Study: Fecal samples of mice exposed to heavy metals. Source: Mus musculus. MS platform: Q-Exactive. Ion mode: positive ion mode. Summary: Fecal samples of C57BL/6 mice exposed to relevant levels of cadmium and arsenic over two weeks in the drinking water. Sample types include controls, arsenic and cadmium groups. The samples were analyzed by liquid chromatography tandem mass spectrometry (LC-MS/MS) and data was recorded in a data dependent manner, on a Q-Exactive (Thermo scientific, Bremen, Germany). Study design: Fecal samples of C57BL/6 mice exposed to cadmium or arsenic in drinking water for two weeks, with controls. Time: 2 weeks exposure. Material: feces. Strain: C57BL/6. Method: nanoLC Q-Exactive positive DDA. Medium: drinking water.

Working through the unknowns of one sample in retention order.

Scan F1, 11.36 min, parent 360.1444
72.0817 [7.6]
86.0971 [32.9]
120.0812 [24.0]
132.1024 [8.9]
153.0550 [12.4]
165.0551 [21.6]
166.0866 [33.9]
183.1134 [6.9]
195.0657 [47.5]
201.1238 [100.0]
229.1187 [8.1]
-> Ion C19H22NO6+, likely [M+H]+ of C19H21NO6; structure open. This scan alone may not settle the call.
Annotated peaks: 72.0817: C4H10N+; 86.0971: C5H12N+; 120.0812: C8H10N+; 132.1024: C6H14NO2+; 153.0550: C8H9O3+; 165.0551: C9H9O3+; 166.0866: C9H12NO2+; 195.0657: C10H11O4+

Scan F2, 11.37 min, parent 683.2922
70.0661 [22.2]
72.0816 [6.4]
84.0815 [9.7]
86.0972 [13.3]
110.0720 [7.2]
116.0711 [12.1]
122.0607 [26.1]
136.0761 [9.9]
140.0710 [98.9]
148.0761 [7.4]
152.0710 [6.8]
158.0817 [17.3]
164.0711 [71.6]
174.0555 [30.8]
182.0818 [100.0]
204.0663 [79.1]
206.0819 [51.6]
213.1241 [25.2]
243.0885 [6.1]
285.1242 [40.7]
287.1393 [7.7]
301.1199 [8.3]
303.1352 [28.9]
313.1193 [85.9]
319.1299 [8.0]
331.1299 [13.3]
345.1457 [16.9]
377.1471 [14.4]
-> Best ion formula, uncertain: C29H43N6O13+. This spectrum alone may not be enough to confirm it.
Annotated peaks: 70.0661: C4H8N+; 72.0816: C4H10N+; 84.0815: C5H10N+; 86.0972: C5H12N+; 110.0720: C5H8N3+; 116.0711: C5H10NO2+; 122.0607: C7H8NO+; 136.0761: C8H10NO+; 140.0710: C7H10NO2+; 148.0761: C9H10NO+; 152.0710: C8H10NO2+; 158.0817: C7H12NO3+; 164.0711: C9H10NO2+; 174.0555: C10H8NO2+; 182.0818: C9H12NO3+; 204.0663: C11H10NO3+; 206.0819: C11H12NO3+; 213.1241: C10H17N2O3+; 285.1242: C16H17N2O3+; 301.1199: C16H17N2O4+; 303.1352: C16H19N2O4+; 313.1193: C17H17N2O4+; 319.1299: C16H19N2O5+; 331.1299: C17H19N2O5+; 345.1457: C18H21N2O5+

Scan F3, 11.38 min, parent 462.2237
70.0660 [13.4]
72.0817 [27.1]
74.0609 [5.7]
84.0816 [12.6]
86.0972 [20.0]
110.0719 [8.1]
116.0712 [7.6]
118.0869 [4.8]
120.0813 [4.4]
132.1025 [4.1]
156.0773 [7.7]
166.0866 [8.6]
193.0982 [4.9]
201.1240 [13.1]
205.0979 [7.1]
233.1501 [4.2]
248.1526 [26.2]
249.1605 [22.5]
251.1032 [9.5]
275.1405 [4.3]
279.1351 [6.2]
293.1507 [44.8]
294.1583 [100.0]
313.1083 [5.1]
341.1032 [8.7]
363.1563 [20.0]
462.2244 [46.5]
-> Best ion formula, uncertain: C21H33N3NaO7+. Another ion of the same compound would help confirm this.
Annotated peaks: 70.0660: C4H8N+; 72.0817: C4H10N+; 74.0609: C3H8NO+; 84.0816: C5H10N+; 86.0972: C5H12N+; 110.0719: C5H8N3+; 116.0712: C5H10NO2+; 118.0869: C5H12NO2+; 120.0813: C8H10N+; 132.1025: C6H14NO2+; 156.0773: C6H10N3O2+; 166.0866: C9H12NO2+; 193.0982: C10H13N2O2+; 201.1240: C9H17N2O3+; 205.0979: C11H13N2O2+; 233.1501: C10H21N2O4+; 248.1526: C14H20N2O2+•; 249.1605: C14H21N2O2+; 251.1032: C12H15N2O4+; 275.1405: C15H19N2O3+; 279.1351: C14H19N2O4+; 293.1507: C15H21N2O4+; 294.1583: C16H21N3NaO+; 313.1083: C18H17O5+; 363.1563: C18H23N2O6+ loss of C3H10NNaO; 462.2244: precursor

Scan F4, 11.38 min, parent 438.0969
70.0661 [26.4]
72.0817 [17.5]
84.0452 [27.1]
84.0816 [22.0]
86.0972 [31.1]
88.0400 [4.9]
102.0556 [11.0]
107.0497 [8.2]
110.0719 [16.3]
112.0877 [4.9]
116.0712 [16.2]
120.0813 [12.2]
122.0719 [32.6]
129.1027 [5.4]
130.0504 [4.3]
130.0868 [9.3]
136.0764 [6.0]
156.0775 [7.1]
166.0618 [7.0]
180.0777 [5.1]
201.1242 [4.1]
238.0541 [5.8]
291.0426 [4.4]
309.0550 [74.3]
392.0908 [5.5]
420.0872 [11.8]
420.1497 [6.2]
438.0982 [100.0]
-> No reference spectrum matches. Tentative formulas, best first: C18H20N3O8S+, score 0.90. If right, neutral C18H19N3O8S, [M+H]+. Under C18H20N3O8S+: peaks explained: 420.0872 C18H18N3O7S+, 309.0550 C13H13N2O5S+, 238.0541 C11H12NO3S+, 180.0777 C8H10N3O2+, 166.0618 C7H8N3O2+, 156.0775 C6H10N3O2+, 136.0764 C8H10NO+, 130.0868 C6H12NO2+, 130.0504 C5H8NO3+, 129.1027 C6H13N2O+, 122.0719 C6H8N3+, 120.0813 C8H10N+, 116.0712 C5H10NO2+, 112.0877 C5H10N3+, 110.0719 C5H8N3+, 107.0497 C7H7O+, 102.0556 C4H8NO2+, 88.0400 C3H6NO2+, 86.0972 C5H12N+, 84.0816 C5H10N+, 84.0452 C4H6NO+, 72.0817 C4H10N+, 70.0661 C4H8N+. Precursor loses H2O to 420.0872, C5H7NO3 to 309.0550.

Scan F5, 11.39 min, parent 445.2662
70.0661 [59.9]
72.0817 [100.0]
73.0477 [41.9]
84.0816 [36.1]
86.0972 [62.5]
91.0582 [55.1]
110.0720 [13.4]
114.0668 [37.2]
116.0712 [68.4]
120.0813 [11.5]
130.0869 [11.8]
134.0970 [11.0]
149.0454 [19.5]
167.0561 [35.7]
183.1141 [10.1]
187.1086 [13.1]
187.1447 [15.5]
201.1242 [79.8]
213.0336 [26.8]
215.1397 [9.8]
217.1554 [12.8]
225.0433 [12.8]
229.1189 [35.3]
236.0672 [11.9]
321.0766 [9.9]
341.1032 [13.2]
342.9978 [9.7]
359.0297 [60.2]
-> Best ion formula, uncertain: C20H37N4O7+. Another ion of the same compound would help confirm this.
Annotated peaks: 70.0661: C4H8N+; 72.0817: C4H10N+; 84.0816: C5H10N+; 86.0972: C5H12N+; 110.0720: C5H8N3+; 114.0668: C4H8N3O+; 116.0712: C5H10NO2+; 120.0813: C8H10N+; 130.0869: C6H12NO2+; 134.0970: C9H12N+; 149.0454: C5H9O5+; 167.0561: C5H11O6+; 183.1141: C9H15N2O2+; 187.1086: C8H15N2O3+; 187.1447: C9H19N2O2+; 201.1242: C9H17N2O3+; 215.1397: C10H19N2O3+; 217.1554: C10H21N2O3+; 225.0433: C13H7NO3+•; 229.1189: C10H17N2O4+; 236.0672: C10H10N3O4+

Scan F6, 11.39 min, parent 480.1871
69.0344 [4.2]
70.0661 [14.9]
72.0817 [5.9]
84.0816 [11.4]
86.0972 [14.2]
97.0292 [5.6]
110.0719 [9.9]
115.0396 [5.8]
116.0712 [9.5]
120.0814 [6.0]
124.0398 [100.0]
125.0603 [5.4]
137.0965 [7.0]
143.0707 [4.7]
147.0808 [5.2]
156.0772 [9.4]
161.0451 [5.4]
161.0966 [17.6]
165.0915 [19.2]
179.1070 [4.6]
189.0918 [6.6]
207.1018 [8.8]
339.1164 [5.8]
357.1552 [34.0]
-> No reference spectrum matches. Formula: undetermined. Low-mass fragments fit 156.0772 C6H10N3O2+, 137.0965 C9H13O+, 125.0603 C7H9O2+, 124.0398 C6H6NO2+, 120.0814 C8H10N+, 116.0712 C5H10NO2+, 115.0396 C5H7O3+, 110.0719 C5H8N3+, 97.0292 C5H5O2+, 86.0972 C5H12N+, 84.0816 C5H10N+, 72.0817 C4H10N+, 70.0661 C4H8N+.

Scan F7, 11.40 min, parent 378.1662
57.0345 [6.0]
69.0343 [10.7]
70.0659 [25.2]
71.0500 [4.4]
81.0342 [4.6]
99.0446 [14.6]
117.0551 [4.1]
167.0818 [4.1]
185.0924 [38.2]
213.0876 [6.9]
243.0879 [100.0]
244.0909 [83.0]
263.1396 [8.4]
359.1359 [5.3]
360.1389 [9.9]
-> Best ion formula, uncertain: C18H24N3O6+.
Annotated peaks: 57.0345: C3H5O+; 69.0343: C4H5O+; 70.0659: C4H8N+; 71.0500: C4H7O+; 81.0342: C5H5O+; 99.0446: C5H7O2+; 117.0551: C5H9O3+; 167.0818: C8H11N2O2+; 185.0924: C8H13N2O3+; 213.0876: C9H13N2O4+; 243.0879: C11H15O6+; 263.1396: C14H19N2O3+
Possible structures for C18H23N3O6 [M+H]+ (probability): Asp-Phe-Pro, NC(CC(=O)O)C(=O)NC(Cc1ccccc1)C(=O)N1CCCC1C(=O)O (0.30); other (0.70)

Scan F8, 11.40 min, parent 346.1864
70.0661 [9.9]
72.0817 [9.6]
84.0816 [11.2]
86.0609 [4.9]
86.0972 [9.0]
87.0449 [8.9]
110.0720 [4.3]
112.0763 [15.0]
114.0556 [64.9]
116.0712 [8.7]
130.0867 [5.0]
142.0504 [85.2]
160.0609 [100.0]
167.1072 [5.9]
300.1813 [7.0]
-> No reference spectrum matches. Formula: undetermined. Low-mass fragments fit 142.0504 C6H8NO3+, 130.0867 C6H12NO2+, 116.0712 C5H10NO2+, 114.0556 C5H8NO2+, 112.0763 C6H10NO+, 87.0449 C4H7O2+, 86.0972 C5H12N+, 84.0816 C5H10N+, 72.0817 C4H10N+, 70.0661 C4H8N+.

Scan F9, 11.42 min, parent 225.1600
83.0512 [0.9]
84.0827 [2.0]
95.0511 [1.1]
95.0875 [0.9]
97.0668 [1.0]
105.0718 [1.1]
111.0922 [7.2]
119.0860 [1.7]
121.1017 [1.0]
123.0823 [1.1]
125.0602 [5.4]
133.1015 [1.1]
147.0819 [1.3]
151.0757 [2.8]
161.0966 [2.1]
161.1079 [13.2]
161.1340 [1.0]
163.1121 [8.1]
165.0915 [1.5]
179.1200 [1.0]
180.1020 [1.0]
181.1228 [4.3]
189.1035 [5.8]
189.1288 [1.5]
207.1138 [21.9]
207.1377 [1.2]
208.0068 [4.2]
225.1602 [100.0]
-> Best ion formula, uncertain: C12H21N2O2+. Another ion of the same compound would help confirm this.
Annotated peaks: 111.0922: C6H11N2+; 119.0860: C9H11+; 121.1017: C9H13+; 125.0602: C7H9O2+; 133.1015: C10H13+ loss of C2H8N2O2; 147.0819: C10H11O+ loss of C2H10N2O; 151.0757: C9H11O2+ loss of C3H10N2; 161.0966: C11H13O+ loss of CH8N2O; 161.1079: C10H13N2+ loss of C2H8O2; 163.1121: C11H15O+ loss of CH6N2O; 165.0915: C10H13O2+ loss of C2H8N2; 180.1020: C10H14NO2+ loss of C2H7N; 181.1228: C11H17O2+ loss of CH4N2; 225.1602: precursor

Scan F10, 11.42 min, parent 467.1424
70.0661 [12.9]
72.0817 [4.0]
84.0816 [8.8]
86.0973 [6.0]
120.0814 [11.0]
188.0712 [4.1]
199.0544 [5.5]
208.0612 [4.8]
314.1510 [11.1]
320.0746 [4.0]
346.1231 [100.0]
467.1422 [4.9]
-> Best ion formula, uncertain: C20H27N4O5S2+.
Annotated peaks: 70.0661: C4H8N+; 72.0817: C4H10N+; 84.0816: C5H10N+; 86.0973: C5H12N+; 120.0814: C8H10N+; 188.0712: C11H10NO2+; 208.0612: C10H10NO4+; 314.1510: C17H20N3O3+; 346.1231: C17H20N3O3S+; 467.1422: precursor

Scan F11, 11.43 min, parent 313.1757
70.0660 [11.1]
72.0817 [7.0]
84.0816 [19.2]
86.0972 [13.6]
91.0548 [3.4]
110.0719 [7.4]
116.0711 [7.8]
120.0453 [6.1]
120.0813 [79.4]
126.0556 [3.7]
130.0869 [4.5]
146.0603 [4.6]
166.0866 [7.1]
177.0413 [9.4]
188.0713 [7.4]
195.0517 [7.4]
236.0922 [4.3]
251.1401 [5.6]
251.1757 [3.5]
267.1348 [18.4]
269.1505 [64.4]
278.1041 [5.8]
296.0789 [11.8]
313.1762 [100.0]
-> Best ion formula, uncertain: C15H25N2O5+.
Annotated peaks: 70.0660: C4H8N+; 72.0817: C4H10N+; 84.0816: C5H10N+; 86.0972: C5H12N+; 91.0548: C7H7+; 116.0711: C5H10NO2+; 120.0453: C7H6NO+; 120.0813: C8H10N+; 126.0556: C6H8NO2+; 130.0869: C6H12NO2+; 146.0603: C9H8NO+; 166.0866: C9H12NO2+; 236.0922: C12H14NO4+ loss of C3H11NO; 251.1401: C13H19N2O3+ loss of C2H6O2; 267.1348: C13H19N2O4+ loss of C2H6O; 269.1505: C13H21N2O4+ loss of C2H4O; 313.1762: precursor

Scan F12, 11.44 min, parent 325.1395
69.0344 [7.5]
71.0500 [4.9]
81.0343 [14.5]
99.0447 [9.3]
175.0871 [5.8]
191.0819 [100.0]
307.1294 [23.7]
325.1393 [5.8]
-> [M+H]+ of C15H20N2O6, probably Quinoxalinedione + 2Methyl +, Cc1cc2[nH]c(=O)c(=O)n(CC(O)C(O)C(O)CO)c2cc1C. Likely class: Diazanaphthalenes.
Annotated peaks: 69.0344: C4H5O+; 71.0500: C4H7O+; 81.0343: C5H5O+; 99.0447: C5H7O2+; 175.0871: C10H11N2O+; 191.0819: C10H11N2O2+; 307.1294: C15H19N2O5+ loss of H2O; 325.1393: precursor
Possible structures for C15H20N2O6 [M+H]+ (probability): Quinoxalinedione + 2Methyl +, Cc1cc2[nH]c(=O)c(=O)n(CC(O)C(O)C(O)CO)c2cc1C (0.84); other (0.16)

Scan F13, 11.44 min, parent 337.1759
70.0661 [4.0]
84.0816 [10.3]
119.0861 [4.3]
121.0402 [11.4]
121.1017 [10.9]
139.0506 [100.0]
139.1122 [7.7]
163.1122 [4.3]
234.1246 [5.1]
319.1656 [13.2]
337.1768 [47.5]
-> Ion C17H25N2O5+, likely [M+H]+ of C17H24N2O5; structure open.
Annotated peaks: 70.0661: C4H8N+; 84.0816: C5H10N+; 119.0861: C9H11+; 121.0402: C6H5N2O+; 121.1017: C9H13+; 139.0506: C6H7N2O2+; 139.1122: C9H15O+; 163.1122: C11H15O+; 337.1768: precursor

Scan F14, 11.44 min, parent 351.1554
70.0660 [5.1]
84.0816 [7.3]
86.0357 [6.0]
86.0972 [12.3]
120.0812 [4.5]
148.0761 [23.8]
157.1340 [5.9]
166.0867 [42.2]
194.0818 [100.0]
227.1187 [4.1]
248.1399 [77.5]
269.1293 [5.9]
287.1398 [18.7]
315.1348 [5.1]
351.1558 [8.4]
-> Ion C17H23N2O6+, likely [M+H]+ of C17H22N2O6; structure open.
Annotated peaks: 70.0660: C4H8N+; 84.0816: C5H10N+; 86.0972: C5H12N+; 120.0812: C8H10N+; 148.0761: C9H10NO+; 157.1340: C8H17N2O+; 166.0867: C9H12NO2+; 194.0818: C10H12NO3+; 227.1187: C14H15N2O+; 269.1293: C16H17N2O2+ loss of CH6O4; 287.1398: C16H19N2O3+ loss of CH2O2 + H2O; 315.1348: C17H19N2O4+ loss of 2 H2O; 351.1558: precursor

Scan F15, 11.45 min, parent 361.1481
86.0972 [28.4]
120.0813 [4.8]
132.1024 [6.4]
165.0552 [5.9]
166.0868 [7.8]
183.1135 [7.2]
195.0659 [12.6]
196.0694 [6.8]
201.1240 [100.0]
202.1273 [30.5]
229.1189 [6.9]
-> Best ion formula, uncertain: C19H22NO6+. The selected precursor is its M+1 isotope peak.

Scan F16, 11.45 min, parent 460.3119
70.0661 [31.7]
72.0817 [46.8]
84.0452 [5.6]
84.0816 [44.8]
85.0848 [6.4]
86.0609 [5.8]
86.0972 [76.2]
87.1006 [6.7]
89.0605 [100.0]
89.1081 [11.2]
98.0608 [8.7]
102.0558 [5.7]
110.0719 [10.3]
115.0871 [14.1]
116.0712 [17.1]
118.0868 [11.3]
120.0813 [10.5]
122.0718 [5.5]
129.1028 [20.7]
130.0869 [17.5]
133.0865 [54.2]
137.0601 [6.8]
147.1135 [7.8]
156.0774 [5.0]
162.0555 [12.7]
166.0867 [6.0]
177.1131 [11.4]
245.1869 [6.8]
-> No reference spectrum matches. Formula: undetermined. Low-mass fragments fit 156.0774 C6H10N3O2+, 147.1135 C6H15N2O2+, 133.0865 C6H13O3+, 130.0869 C6H12NO2+, 129.1028 C6H13N2O+, 122.0718 C6H8N3+, 120.0813 C8H10N+, 118.0868 C5H12NO2+, 116.0712 C5H10NO2+, 115.0871 C5H11N2O+, 110.0719 C5H8N3+, 102.0558 C4H8NO2+, 98.0608 C5H8NO+, 89.1081 C4H13N2+, 89.0605 C4H9O2+, 86.0972 C5H12N+, 86.0609 C4H8NO+, 84.0816 C5H10N+, 84.0452 C4H6NO+, 72.0817 C4H10N+, 70.0661 C4H8N+. Possible markers: 133.0865 (polyethylene glycol unit), 89.0605 (polyethylene glycol unit), 86.0972 (leucine or isoleucine immonium).

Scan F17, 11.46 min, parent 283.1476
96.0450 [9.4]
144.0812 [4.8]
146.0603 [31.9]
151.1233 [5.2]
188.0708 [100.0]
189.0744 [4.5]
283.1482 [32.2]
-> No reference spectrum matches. Tentative formulas, best first: C14H23N2O2S+, score 0.23. Low-mass fragments fit 151.1233 C9H15N2+, 96.0450 C5H6NO+.

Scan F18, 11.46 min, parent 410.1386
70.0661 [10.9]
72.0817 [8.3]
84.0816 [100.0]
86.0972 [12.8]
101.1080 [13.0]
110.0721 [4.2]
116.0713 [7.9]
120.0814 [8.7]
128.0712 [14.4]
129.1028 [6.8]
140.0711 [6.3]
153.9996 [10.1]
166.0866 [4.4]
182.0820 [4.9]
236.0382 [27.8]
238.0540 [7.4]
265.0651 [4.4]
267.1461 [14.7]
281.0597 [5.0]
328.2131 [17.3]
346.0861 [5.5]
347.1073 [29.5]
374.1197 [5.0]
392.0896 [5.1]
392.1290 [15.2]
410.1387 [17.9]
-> Ion C18H24N3O6S+, likely [M+H]+ of C18H23N3O6S; structure open.
Annotated peaks: 70.0661: C4H8N+; 72.0817: C4H10N+; 84.0816: C5H10N+; 86.0972: C5H12N+; 101.1080: C5H13N2+; 110.0721: C5H8N3+; 116.0713: C5H10NO2+; 120.0814: C8H10N+; 128.0712: C6H10NO2+; 129.1028: C6H13N2O+; 140.0711: C7H10NO2+; 166.0866: C9H12NO2+; 182.0820: C9H12NO3+; 236.0382: C11H10NO3S+; 238.0540: C11H12NO3S+; 265.0651: C12H13N2O3S+; 281.0597: C12H13N2O4S+; 346.0861: C16H16N3O4S+ loss of C2H8O2; 347.1073: C17H19N2O4S+ loss of CH5NO2; 374.1197: C18H20N3O4S+ loss of 2 H2O; 392.1290: C18H22N3O5S+ loss of H2O; 410.1387: precursor

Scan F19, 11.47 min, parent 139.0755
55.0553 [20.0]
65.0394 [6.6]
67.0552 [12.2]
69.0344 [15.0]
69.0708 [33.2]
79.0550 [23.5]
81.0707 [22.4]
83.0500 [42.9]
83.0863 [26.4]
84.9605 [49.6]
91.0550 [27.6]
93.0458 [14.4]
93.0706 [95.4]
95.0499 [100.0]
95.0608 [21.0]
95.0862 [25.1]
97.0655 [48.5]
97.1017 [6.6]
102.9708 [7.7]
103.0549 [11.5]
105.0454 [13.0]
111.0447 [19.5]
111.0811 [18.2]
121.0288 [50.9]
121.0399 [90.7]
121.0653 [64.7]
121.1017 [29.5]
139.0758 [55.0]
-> Ion C8H11O2+, likely [M+H]+ of C8H10O2; structure open.
Annotated peaks: 55.0553: C4H7+ loss of C4H4O2; 65.0394: C5H5+ loss of C3H6O2; 67.0552: C5H7+ loss of C3H4O2; 69.0344: C4H5O+ loss of C4H6O; 69.0708: C5H9+ loss of C3H2O2; 79.0550: C6H7+ loss of C2H4O2; 81.0707: C6H9+ loss of C2H2O2; 83.0500: C5H7O+ loss of C3H4O; 83.0863: C6H11+ loss of C2O2; 91.0550: C7H7+ loss of CH4O2; 93.0706: C7H9+ loss of CH2O2; 95.0499: C6H7O+ loss of C2H4O; 95.0862: C7H11+ loss of CO2; 97.0655: C6H9O+ loss of C2H2O; 103.0549: C8H7+ loss of 2 H2O; 111.0447: C6H7O2+ loss of C2H4; 111.0811: C7H11O+ loss of CO; 121.0653: C8H9O+ loss of H2O; 139.0758: precursor
Possible structures for C8H10O2 [M+H]+ (probability): 2-Phenoxyethanol, OCCOc1ccccc1 (0.12); 4-Hydroxyphenylethanol, OCCc1ccc(O)cc1 (0.08); other (0.80)
